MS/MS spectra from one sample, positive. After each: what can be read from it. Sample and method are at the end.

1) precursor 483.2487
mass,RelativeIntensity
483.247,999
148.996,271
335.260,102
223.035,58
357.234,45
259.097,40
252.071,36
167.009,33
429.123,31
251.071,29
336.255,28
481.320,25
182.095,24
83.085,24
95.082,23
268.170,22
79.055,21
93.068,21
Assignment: The ion is C23H41NaO7P+. Another ion of the same compound would help confirm this. Retention 450 s.

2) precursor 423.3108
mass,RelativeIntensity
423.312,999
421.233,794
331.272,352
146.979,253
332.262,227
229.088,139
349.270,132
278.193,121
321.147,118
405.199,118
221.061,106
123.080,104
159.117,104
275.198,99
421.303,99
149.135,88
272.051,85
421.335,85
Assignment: Tentative composition C25H43O5+. This scan alone may not settle the call. Much of the strong signal is not assigned to this ion. Retention 451 s.

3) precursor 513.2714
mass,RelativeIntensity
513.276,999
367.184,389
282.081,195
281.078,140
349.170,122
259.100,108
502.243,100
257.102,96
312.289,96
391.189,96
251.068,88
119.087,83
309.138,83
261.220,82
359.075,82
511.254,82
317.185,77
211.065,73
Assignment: Not annotated. Retention 451 s.

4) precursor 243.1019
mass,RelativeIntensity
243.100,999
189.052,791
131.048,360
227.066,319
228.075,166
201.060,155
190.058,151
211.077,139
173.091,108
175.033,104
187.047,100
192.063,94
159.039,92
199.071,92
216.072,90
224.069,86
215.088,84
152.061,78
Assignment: Tentative composition C15H15O3+. Much of the strong signal is not assigned to this ion. Retention 452 s.

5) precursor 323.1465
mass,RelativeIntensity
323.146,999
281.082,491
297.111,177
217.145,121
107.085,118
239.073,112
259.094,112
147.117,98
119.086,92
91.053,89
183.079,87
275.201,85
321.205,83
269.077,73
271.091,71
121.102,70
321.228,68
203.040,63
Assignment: Small ions: 147.117 C11H15+, 121.102 C9H13+, 107.085 C8H11+. Retention 452 s.

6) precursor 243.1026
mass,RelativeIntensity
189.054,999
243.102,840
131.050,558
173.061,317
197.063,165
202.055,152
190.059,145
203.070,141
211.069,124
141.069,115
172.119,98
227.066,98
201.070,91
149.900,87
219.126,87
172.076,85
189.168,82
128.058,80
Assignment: The ion is C15H15O3+. This scan alone may not settle the call. Retention 453 s.
Possible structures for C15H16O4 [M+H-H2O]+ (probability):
- Auraptenol, C=C(C)C(O)Cc1c(OC)ccc2ccc(=O)oc12, p=0.19
- Micromarin F, COc1ccc2ccc(=O)oc2c1CC=C(C)CO, p=0.06
- something else, p=0.75
Peak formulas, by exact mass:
- 131.050 = C9H7O+ (C6H8O2 lost)
- 141.069 = C11H9+ (C4H6O3 lost)
- 189.054 = C11H9O3+ (C4H6 lost)
- 203.070 = C12H11O3+ (C3H4 lost)
- 243.102 = C15H15O3+ precursor

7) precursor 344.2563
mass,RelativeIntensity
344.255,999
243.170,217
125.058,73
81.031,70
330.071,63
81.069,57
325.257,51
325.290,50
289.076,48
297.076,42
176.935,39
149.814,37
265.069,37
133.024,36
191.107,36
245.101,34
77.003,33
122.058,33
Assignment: The ion is C20H35NNaO2+. Another ion of the same compound would help confirm this. Retention 454 s.

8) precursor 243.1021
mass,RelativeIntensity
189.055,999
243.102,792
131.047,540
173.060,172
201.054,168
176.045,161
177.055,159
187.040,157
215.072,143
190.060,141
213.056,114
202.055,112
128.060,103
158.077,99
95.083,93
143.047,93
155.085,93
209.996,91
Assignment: The ion is C15H15O3+. This scan alone may not settle the call. Retention 455 s.
Possible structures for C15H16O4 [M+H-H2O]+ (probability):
- Auraptenol, C=C(C)C(O)Cc1c(OC)ccc2ccc(=O)oc12, p=0.19
- Micromarin F, COc1ccc2ccc(=O)oc2c1CC=C(C)CO, p=0.06
- something else, p=0.75
Peak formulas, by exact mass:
- 155.085 = C12H11+ (C3H4O3 lost)
- 173.060 = C11H9O2+ (C4H6O lost)
- 177.055 = C10H9O3+ (C5H6 lost)
- 187.040 = C11H7O3+ (C4H8 lost)
- 189.055 = C11H9O3+ (C4H6 lost)
- 201.054 = C12H9O3+ (C3H6 lost)
- 243.102 = C15H15O3+ precursor

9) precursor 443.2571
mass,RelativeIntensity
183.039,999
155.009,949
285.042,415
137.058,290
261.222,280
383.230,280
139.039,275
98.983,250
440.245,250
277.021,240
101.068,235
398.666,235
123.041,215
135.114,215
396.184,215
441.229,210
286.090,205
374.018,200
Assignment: Small ions: 139.039 C7H7O3+. Retention 457 s.

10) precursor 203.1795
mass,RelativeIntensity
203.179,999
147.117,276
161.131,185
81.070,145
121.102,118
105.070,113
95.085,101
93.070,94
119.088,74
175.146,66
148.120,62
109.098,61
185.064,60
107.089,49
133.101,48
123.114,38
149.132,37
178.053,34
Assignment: The ion is C15H23+. Retention 458 s.

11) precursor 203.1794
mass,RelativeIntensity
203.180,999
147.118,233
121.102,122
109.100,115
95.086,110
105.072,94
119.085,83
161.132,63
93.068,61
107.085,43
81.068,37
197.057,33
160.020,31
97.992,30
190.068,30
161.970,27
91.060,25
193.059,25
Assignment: The ion is C15H23+. This scan alone may not settle the call. Retention 459 s.

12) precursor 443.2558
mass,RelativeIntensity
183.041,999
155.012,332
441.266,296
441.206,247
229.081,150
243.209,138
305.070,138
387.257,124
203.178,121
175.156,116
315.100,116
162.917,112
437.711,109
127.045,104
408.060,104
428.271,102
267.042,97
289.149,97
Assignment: Tentative composition C23H40O6P+. Another ion of the same compound would help confirm this. Retention 459 s.

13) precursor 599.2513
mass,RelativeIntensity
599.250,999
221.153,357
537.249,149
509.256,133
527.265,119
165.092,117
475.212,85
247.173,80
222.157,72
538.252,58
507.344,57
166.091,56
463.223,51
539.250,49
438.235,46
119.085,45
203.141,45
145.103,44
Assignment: Tentative composition C33H35N4O7+. This spectrum alone may not be enough to confirm it. Retention 460 s.
Peak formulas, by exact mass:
- 119.085 = C9H11+
- 203.141 = C12H17N3+•
- 221.153 = C14H21O2+
- 463.223 = C27H31N2O5+ (C6H4N2O2 lost)
- 509.256 = C31H33N4O3+ (C2H2O4 lost)
- 527.265 = C31H35N4O4+ (C2O3 lost)
- 537.249 = C32H33N4O4+ (CH2O3 lost)
- 599.250 = C33H35N4O7+ precursor

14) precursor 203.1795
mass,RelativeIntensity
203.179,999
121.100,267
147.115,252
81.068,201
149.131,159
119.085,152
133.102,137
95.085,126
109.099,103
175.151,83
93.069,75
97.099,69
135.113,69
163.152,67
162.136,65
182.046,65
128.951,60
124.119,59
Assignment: The ion is C15H23+. Retention 460 s.

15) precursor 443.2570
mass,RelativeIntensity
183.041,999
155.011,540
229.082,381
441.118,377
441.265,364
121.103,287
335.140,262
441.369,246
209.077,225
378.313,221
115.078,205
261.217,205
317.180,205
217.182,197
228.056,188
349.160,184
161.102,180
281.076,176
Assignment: Unassigned. Retention 460 s.

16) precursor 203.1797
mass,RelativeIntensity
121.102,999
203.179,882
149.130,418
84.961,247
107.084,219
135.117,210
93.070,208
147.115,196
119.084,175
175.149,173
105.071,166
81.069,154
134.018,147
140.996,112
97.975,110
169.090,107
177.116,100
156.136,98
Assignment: The ion is C15H23+. Retention 461 s.

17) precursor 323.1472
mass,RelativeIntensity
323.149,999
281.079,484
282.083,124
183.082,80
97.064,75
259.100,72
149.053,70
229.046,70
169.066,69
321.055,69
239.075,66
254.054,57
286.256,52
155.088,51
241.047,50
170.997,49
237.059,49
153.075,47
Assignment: Unknown. Retention 468 s.

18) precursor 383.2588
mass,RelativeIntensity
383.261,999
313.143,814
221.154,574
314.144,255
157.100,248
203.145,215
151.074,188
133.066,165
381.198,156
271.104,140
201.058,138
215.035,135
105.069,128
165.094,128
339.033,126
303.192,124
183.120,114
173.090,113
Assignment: Small ions: 105.069 C8H9+. Retention 468 s.

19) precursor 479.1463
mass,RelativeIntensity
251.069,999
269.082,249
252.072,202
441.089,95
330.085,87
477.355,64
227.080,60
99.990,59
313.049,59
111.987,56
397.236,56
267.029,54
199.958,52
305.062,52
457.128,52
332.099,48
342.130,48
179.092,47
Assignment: Tentative composition C28H24NaO6+. This scan alone may not settle the call. Retention 469 s.

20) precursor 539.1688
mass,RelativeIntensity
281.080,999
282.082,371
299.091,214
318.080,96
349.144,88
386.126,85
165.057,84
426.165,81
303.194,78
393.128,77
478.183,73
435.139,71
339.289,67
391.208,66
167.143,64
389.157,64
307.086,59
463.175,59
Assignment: Tentative composition C30H28NaO8+. Retention 470 s.
Peak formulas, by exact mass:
- 167.143 = C11H19O+
- 281.080 = C17H13O4+
- 299.091 = C17H15O5+
- 349.144 = C22H21O4+ (C8H7NaO4 lost)
- 463.175 = C27H27O7+ (C3HNaO lost)

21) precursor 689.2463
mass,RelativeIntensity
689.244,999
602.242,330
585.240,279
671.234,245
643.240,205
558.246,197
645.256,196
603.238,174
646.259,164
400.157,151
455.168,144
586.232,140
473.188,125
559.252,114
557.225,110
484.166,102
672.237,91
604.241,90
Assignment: Ranked ion formulas (unconfirmed): C38H38N2NaO9+ (86% of fragment height). Losses from the precursor: H2O to 671.234, CO2 to 645.256, CH2O2 to 643.240. Retention 471 s.

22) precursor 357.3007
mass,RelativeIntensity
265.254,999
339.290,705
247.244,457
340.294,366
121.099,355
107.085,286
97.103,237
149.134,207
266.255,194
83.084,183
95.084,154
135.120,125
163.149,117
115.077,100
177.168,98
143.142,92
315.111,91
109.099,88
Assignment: The ion is C21H41O4+. This scan alone may not settle the call. Retention 472 s.

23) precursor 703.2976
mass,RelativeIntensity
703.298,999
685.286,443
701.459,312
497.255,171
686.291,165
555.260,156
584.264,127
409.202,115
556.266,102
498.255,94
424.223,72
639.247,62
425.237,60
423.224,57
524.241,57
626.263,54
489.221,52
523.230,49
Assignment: Tentative composition C37H43N4O10+. Retention 472 s.
Possible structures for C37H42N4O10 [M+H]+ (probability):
- CCC1c2cc3[nH]c(c(C(=O)C(=O)OC)c4nc(cc5[nH]c(cc(n2)C1C)c(C(C)=O)c5C)C(C)(O)C4(O)CCC(=O)OC)c(C(=O)OC)c3C, p=0.21
- CCC1(O)c2cc3[nH]c(c(C(=O)C(=O)OC)c4nc(cc5[nH]c(cc(n2)C1(C)O)c(C(C)=O)c5C)C(C)C4CCC(=O)OC)c(C(=O)OC)c3C, p=0.12
- something else, p=0.67
Peak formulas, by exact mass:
- 409.202 = C26H25N4O+
- 423.224 = C20H31N4O6+
- 424.223 = C24H30N3O4+
- 489.221 = C25H33N2O8+
- 524.241 = C33H34NO5+ (C4H9N3O5 lost)
- 584.264 = C35H38NO7+ (C2H5N3O3 lost)
- 626.263 = C36H38N2O8+•
- 685.286 = C37H41N4O9+ (H2O lost)
- 703.298 = C37H43N4O10+ precursor

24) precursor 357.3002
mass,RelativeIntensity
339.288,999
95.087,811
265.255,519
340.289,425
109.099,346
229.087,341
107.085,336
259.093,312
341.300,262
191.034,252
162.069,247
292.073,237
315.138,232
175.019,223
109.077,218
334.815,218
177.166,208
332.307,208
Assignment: The ion is C21H41O4+. Much of the strong signal is not assigned to this ion. Retention 473 s.

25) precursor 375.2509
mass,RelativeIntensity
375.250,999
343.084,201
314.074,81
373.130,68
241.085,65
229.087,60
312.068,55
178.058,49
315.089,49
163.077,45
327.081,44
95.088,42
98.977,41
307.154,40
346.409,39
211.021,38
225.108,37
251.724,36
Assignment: The ion is C21H36NaO4+. Another ion of the same compound would help confirm this. Retention 474 s.

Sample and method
Organism: Citrus sinensis
Acquired on: maXis 4G
Preparation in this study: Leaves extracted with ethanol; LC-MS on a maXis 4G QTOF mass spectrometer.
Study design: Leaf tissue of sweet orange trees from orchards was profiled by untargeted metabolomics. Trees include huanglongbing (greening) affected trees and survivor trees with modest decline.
Extract: ethanol
Material: leaf
Method: maXis 4G LC-MS
Project: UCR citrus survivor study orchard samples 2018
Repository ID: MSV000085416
